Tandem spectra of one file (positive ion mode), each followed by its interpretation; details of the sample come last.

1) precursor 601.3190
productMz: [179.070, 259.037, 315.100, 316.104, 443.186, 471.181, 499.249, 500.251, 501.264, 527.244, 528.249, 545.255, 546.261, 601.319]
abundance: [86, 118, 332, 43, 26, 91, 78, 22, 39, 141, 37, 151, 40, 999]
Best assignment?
Likely formula C28H51O10P ([M+Na]+, ion C28H51NaO10P+). This scan alone may not settle the call. Observed at 493 s.
Peaks:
- m/z 471.181 C20H33NaO9P+
- m/z 527.244 C24H41NaO9P+
- m/z 545.255 C24H43NaO10P+
- m/z 601.319 precursor

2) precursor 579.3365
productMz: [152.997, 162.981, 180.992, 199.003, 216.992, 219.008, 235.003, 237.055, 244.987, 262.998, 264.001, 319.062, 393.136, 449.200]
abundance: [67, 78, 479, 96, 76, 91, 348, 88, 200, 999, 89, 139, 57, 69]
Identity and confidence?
Ion formula probably C28H52O10P+. This scan alone may not settle the call. Observed at 495 s.

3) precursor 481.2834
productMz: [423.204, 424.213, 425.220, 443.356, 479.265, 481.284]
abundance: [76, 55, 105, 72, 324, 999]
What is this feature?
Ion formula probably C32H37N2O2+. This scan alone may not settle the call. Observed at 497 s.

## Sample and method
Organism: Homo sapiens
Instrument: maXis
Preparation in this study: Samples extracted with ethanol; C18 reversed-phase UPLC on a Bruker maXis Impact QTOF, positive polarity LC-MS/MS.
Material: feces
Method: C18 RP-UPLC maXis Impact positive mode
Clinical group: healthy late preterm infant
Tags: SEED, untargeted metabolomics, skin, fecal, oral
